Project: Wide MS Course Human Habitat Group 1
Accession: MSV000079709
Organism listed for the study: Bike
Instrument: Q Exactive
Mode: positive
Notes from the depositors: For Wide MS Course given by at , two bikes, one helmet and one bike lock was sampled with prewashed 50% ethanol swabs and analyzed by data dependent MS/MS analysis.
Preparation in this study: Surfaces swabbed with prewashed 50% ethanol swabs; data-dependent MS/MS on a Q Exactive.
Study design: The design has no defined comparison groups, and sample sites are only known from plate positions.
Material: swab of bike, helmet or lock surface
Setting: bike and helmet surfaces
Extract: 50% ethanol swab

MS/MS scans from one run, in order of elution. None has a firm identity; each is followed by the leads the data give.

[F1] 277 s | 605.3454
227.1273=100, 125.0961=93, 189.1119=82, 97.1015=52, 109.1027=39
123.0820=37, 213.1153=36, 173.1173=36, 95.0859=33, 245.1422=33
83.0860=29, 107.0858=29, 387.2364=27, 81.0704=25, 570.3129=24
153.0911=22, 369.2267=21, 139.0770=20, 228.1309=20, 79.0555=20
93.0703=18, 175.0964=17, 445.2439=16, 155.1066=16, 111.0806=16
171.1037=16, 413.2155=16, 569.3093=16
Fragments with one fitting formula: 125.0961 C8H13O+, 97.1015 C7H13+, 95.0859 C7H11+.

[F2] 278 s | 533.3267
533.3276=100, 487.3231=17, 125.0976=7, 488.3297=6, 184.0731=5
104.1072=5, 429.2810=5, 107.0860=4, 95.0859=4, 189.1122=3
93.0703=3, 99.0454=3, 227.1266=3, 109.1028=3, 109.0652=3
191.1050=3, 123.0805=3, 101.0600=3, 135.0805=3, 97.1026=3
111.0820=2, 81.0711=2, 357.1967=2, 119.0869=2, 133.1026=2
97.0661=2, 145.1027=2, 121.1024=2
Losses from the precursor: CH2O2 to 487.3231. Fragments with one fitting formula: 107.0860 C8H11+, 104.1072 C5H14NO+, 95.0859 C7H11+.

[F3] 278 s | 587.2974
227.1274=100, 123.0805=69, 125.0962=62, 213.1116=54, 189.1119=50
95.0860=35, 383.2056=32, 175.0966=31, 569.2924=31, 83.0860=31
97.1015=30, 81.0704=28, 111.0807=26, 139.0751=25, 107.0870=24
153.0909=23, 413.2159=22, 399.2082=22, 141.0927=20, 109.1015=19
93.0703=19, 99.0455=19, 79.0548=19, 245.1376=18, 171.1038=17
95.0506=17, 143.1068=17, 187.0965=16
Fragments with one fitting formula: 125.0962 C8H13O+, 95.0860 C7H11+, 83.0860 C6H11+.

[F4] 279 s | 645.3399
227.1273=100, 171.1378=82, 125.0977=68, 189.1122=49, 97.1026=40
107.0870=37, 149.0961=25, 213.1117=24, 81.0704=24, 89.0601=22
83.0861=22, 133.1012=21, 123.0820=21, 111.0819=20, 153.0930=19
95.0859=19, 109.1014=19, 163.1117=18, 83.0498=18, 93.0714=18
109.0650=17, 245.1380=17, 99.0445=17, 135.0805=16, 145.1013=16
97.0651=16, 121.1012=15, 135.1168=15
Fragments with one fitting formula: 149.0961 C10H13O+, 89.0601 C4H9O2+, 81.0704 C6H9+.

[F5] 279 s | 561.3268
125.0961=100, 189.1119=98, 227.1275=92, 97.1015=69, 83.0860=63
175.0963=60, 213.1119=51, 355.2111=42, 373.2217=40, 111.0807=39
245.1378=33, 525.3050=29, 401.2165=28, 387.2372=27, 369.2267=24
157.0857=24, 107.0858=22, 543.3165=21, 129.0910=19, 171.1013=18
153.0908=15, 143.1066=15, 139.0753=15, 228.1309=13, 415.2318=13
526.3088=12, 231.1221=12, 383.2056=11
Tentative composition C28H49O11+.

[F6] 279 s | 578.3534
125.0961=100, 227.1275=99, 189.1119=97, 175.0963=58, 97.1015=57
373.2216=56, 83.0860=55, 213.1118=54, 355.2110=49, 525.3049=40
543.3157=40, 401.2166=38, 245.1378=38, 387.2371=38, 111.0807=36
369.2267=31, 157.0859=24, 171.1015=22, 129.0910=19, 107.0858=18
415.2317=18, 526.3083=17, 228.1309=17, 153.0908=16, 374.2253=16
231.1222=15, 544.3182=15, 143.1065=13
Tentative composition C28H52NO11+.

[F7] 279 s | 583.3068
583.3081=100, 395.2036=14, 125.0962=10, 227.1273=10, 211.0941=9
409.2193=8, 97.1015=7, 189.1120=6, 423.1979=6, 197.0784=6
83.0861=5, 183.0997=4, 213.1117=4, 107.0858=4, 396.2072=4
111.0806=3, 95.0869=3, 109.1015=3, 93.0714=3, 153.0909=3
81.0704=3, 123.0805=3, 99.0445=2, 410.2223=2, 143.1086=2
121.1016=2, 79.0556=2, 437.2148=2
Tentative composition C28H48NaO11+. Estimated probability 0.57.

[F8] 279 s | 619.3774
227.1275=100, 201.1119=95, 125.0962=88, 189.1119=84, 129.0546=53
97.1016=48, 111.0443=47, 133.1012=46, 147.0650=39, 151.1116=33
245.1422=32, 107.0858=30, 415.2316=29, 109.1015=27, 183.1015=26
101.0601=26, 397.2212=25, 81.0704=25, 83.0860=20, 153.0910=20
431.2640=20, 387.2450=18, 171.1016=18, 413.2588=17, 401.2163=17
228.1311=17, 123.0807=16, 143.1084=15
Tentative composition C30H55N2O11+. This ion alone may not settle the call. Estimated probability 0.51.

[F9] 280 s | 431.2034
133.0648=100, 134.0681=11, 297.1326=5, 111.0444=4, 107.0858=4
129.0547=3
No annotation.

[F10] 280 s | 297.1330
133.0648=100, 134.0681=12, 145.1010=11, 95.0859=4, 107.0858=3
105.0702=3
C15H21O6+; most likely C15H20O6 as [M+H]+. No structure assigned. Estimated probability 0.75.

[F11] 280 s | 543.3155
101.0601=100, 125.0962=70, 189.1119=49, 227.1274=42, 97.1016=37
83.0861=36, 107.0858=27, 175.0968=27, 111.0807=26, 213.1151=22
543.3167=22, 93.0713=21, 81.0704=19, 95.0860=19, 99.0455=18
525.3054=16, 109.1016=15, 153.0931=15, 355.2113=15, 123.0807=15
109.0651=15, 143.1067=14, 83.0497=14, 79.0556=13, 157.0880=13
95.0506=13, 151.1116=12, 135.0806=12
Tentative composition C28H47O10+. Estimated probability 0.88.

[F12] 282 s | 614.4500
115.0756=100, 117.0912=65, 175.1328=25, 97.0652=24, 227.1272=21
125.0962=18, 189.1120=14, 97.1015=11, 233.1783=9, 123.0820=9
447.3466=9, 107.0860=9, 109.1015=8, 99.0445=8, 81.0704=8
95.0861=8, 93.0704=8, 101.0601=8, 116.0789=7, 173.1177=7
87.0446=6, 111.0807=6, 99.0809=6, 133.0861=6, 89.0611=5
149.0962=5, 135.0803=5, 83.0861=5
C30H64NO11+; most likely C30H60O11 as [M+NH4]+. No structure assigned. Likely class: Organooxygen compounds. Estimated probability 0.86.
Structure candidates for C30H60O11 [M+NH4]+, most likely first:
  14% CC(O)COC(C)COC(C)COC(C)COC(C)COC(C)COC(C)COC(C)COC(C)COCC1CO1 (in silico)
  3% CC(CO)OCC(C)OCC(C)OCC(C)OCC(C)OCC(C)OCC(C)OCC(C)OCC(C)OCC1CO1 (in silico)
  83% none of these

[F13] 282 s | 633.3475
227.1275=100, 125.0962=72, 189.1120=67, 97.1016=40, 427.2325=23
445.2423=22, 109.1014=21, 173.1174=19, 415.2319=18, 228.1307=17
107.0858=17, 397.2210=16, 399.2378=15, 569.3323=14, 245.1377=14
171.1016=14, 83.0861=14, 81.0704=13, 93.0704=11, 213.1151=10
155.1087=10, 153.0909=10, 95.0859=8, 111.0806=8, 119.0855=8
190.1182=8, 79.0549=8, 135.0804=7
Tentative composition C31H53O13+. This ion alone may not settle the call. Estimated probability 0.55.

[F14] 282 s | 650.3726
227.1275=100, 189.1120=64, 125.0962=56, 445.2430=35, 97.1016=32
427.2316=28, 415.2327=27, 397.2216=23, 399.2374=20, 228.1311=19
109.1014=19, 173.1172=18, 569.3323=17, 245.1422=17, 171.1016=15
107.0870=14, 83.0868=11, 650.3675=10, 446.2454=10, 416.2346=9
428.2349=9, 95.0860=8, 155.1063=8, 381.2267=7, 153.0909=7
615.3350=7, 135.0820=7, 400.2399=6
Tentative composition C31H56NO13+.

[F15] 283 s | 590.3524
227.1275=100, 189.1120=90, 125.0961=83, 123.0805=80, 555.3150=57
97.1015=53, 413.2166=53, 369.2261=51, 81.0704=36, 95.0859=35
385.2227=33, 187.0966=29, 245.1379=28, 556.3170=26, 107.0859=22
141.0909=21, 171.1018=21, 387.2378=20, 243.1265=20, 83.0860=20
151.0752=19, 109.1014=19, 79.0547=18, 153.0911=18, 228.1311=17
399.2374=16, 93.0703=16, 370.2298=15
Tentative composition C29H52NO11+. Estimated probability 0.67.

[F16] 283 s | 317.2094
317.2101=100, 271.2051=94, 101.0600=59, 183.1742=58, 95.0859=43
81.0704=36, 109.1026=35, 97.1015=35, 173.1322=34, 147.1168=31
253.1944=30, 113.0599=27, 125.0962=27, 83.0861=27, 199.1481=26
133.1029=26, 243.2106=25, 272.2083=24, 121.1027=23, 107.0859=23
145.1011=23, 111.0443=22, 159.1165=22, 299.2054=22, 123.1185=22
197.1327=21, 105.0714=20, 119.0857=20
Tentative composition C20H29O3+. Estimated probability 0.61.
Structure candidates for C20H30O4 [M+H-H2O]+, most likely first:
  15% CC(C)C1(O)C=C2C(=O)CC3C(C)(C(=O)O)CCCC3(C)C2CC1
  85% none of these

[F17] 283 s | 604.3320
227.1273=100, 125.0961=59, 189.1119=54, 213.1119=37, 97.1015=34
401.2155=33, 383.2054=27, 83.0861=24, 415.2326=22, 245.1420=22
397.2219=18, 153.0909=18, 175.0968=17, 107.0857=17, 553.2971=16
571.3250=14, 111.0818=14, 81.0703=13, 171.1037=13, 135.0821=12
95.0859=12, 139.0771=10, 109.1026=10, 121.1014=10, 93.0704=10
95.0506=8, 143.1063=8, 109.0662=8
Fragments with one fitting formula: 125.0961 C8H13O+, 97.1015 C7H13+, 83.0861 C6H11+.

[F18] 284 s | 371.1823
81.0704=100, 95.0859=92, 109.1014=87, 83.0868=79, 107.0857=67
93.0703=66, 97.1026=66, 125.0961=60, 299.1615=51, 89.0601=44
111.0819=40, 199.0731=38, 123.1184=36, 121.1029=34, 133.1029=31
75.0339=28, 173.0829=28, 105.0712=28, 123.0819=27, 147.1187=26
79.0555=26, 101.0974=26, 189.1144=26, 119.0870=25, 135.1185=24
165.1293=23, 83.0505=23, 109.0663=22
Tentative composition C20H28NaO5+.

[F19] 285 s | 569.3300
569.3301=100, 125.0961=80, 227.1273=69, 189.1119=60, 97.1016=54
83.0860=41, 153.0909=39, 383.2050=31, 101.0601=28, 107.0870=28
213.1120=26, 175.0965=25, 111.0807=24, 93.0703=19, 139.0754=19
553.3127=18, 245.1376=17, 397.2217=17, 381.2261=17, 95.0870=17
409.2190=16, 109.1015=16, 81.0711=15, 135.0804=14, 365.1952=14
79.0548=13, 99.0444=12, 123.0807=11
C28H50NaO10+; most likely C28H50O10 as [M+Na]+. No structure assigned. This ion alone may not settle the call. Estimated probability 0.89.
